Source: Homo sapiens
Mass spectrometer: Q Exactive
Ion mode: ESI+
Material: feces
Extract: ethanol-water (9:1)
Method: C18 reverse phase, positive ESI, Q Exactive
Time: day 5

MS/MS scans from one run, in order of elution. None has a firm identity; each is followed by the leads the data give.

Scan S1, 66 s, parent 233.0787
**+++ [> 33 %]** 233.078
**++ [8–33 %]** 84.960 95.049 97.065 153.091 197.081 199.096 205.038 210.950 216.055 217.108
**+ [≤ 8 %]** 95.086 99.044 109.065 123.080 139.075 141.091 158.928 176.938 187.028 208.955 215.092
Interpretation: Tentative composition C11H14NaO4+. This scan alone may not settle the call.
Assigned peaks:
m/z 95.049 C6H7O+
m/z 95.086 C7H11+
m/z 97.065 C6H9O+
m/z 99.044 C5H7O2+
m/z 109.065 C7H9O+
m/z 123.080 C8H11O+
m/z 139.075 C8H11O2+ (loss of C3H3NaO2)
m/z 141.091 C8H13O2+ (loss of C3HNaO2)
m/z 153.091 C9H13O2+ (loss of C2HNaO2)
m/z 197.081 C10H13O4+ (loss of CHNa)
m/z 233.078 precursor

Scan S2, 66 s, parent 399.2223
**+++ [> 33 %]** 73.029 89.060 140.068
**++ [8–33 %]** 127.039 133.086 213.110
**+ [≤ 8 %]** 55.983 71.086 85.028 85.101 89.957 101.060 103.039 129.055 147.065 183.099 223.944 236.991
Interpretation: C17H35O10+; most likely C17H34O10 as [M+H]+. No structure assigned. This scan alone may not settle the call.
Candidates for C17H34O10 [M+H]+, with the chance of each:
O=COCCOCCOCCOCCOCCOCCOCCOCCO (in silico): 13%
O=C(O)CCOCCOCCOCCOCCOCCOCCOCCO: 12%
other: 75%
Assigned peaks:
m/z 71.086 C5H11+
m/z 73.029 C3H5O2+
m/z 85.028 C4H5O2+
m/z 85.101 C6H13+
m/z 89.060 C4H9O2+
m/z 101.060 C5H9O2+
m/z 103.039 C4H7O3+
m/z 127.039 C6H7O3+
m/z 129.055 C6H9O3+
m/z 133.086 C6H13O3+
m/z 147.065 C6H11O4+

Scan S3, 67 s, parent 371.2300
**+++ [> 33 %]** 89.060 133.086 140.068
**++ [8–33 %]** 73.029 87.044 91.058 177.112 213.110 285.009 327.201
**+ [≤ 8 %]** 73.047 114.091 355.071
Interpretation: [M+H]+ of C16H34O9; best candidate, uncertain: Octaethylene glycol, OCCOCCOCCOCCOCCOCCOCCOCCO. Likely class: Organooxygen compounds.
Candidates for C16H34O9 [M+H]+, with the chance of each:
Octaethylene glycol, OCCOCCOCCOCCOCCOCCOCCOCCO: 50%
other: 50%
Assigned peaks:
m/z 73.029 C3H5O2+
m/z 87.044 C4H7O2+
m/z 89.060 C4H9O2+
m/z 133.086 C6H13O3+
m/z 177.112 C8H17O4+
m/z 327.201 C14H31O8+ (loss of C2H4O)

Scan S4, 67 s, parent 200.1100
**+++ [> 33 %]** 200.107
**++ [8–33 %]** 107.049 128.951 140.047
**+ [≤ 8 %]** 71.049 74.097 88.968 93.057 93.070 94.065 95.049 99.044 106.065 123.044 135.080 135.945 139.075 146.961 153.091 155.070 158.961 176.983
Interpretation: Small ions: 95.049 C6H7O+, 94.065 C6H8N+, 93.070 C7H9+, 74.097 C4H12N+, 71.049 C4H7O+.

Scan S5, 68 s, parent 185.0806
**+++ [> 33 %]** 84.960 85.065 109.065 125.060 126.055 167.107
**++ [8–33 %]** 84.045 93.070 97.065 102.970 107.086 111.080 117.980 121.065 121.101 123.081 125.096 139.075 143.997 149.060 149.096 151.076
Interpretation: C9H13O4+; most likely C9H12O4 as [M+H]+. No structure assigned.
Assigned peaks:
m/z 85.065 C5H9O+
m/z 93.070 C7H9+ (loss of C2H4O4)
m/z 97.065 C6H9O+ (loss of C3H4O3)
m/z 107.086 C8H11+ (loss of CH2O4)
m/z 109.065 C7H9O+ (loss of C2H4O3)
m/z 111.080 C7H11O+ (loss of C2H2O3)
m/z 121.065 C8H9O+ (loss of CH2O2 + H2O)
m/z 123.081 C8H11O+ (loss of CH2O3)
m/z 125.060 C7H9O2+ (loss of C2H4O2)
m/z 139.075 C8H11O2+ (loss of CH2O2)
m/z 149.060 C9H9O2+ (loss of 2 H2O)

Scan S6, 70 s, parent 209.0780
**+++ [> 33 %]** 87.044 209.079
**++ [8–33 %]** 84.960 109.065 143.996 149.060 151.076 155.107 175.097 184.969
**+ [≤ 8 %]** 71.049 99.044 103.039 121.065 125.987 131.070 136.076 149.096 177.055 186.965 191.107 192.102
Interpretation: Ion formula C9H14NaO4+; adduct and structure open. This ion alone may not settle the call.

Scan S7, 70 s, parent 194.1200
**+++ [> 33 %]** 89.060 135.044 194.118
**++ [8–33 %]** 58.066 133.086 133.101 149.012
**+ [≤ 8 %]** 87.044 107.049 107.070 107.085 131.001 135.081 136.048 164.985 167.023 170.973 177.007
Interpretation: C11H16NO2+; most likely C11H15NO2 as [M+H]+. No structure assigned.
Assigned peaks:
m/z 58.066 C3H8N+
m/z 87.044 C4H7O2+
m/z 133.101 C10H13+ (loss of CH3NO2)
m/z 135.044 C8H7O2+ (loss of C3H9N)
m/z 135.081 C9H11O+ (loss of C2H5NO)
m/z 194.118 precursor

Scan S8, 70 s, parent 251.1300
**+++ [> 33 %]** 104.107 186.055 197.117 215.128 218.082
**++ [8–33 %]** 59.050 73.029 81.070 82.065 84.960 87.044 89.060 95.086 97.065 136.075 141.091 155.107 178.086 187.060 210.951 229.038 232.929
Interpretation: Small ions: 95.086 C7H11+, 89.060 C4H9O2+, 87.044 C4H7O2+, 82.065 C5H8N+, 81.070 C6H9+, 73.029 C3H5O2+, 59.050 C3H7O+.

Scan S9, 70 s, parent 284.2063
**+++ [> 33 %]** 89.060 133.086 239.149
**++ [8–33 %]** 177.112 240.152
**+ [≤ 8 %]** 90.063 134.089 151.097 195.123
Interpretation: [M+NH4]+ of C12H26O6; best candidate, uncertain: 3,6,9,12,15-Pentaoxaheptadecan-1-ol, CCOCCOCCOCCOCCOCCO. Likely class: Organooxygen compounds.
Candidates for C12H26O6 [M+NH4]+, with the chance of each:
3,6,9,12,15-Pentaoxaheptadecan-1-ol, CCOCCOCCOCCOCCOCCO: 55%
other: 45%
Assigned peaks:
m/z 89.060 C4H9O2+
m/z 133.086 C6H13O3+
m/z 151.097 C6H15O4+
m/z 239.149 C10H23O6+ (loss of C2H7N)

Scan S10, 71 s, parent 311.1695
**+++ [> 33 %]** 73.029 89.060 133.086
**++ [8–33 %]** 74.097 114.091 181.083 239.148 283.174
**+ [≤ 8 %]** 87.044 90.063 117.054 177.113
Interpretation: [M+H]+ of C13H26O8; a weak lead is O=COCCOCCOCCOCCOCCOCCO or something close to it. Likely class: Carboxylic acids and derivatives.
Candidates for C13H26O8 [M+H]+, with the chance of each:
O=COCCOCCOCCOCCOCCOCCO: 40%
O=C(O)CCOCCOCCOCCOCCOCCO: 3%
other: 57%
Assigned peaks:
m/z 73.029 C3H5O2+
m/z 87.044 C4H7O2+
m/z 89.060 C4H9O2+
m/z 117.054 C5H9O3+
m/z 133.086 C6H13O3+
m/z 177.113 C8H17O4+
m/z 239.148 C10H23O6+ (loss of C3H4O2)
m/z 283.174 C12H27O7+ (loss of CO)

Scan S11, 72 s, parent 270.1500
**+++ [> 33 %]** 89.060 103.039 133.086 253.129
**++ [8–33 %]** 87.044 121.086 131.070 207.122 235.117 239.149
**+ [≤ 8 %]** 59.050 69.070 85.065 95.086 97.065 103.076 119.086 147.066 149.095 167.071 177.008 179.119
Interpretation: Tentative composition C17H20NO2+. The call may need more than this one scan. Some main peaks are unassigned, so the spectrum may be mixed.

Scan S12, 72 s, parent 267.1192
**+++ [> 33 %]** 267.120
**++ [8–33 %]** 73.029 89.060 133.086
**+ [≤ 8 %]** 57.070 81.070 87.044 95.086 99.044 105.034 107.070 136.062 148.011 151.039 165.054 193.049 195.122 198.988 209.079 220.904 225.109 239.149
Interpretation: Tentative composition C12H20NaO5+.
Assigned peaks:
m/z 57.070 C4H9+
m/z 73.029 C3H5O2+
m/z 81.070 C6H9+
m/z 87.044 C4H7O2+
m/z 89.060 C4H9O2+
m/z 95.086 C7H11+
m/z 99.044 C5H7O2+
m/z 105.034 C7H5O+
m/z 107.070 C4H11O3+
m/z 133.086 C6H13O3+
m/z 165.054 C9H9O3+
m/z 195.122 C8H19O5+ (loss of C4HNa)
m/z 209.079 C9H14NaO4+ (loss of C3H6O)
m/z 225.109 C10H18NaO4+ (loss of C2H2O)
m/z 267.120 precursor

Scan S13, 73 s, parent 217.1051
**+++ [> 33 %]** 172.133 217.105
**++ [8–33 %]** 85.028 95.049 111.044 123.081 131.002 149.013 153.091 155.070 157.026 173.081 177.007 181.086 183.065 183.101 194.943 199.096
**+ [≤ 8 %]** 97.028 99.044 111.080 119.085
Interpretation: Tentative composition C9H14N4NaO+. This scan alone may not settle the call.

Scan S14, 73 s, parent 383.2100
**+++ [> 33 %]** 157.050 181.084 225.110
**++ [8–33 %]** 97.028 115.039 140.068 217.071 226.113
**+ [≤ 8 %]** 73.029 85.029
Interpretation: Small ions: 115.039 C5H7O3+, 97.028 C5H5O2+.

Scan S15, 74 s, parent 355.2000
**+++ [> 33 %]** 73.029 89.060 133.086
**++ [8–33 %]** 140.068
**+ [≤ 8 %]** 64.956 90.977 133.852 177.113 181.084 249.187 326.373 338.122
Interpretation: Small ions: 89.060 C4H9O2+, 73.029 C3H5O2+. Formula candidates: C17H33NaO4P+ (score 0.08, explains 64%).
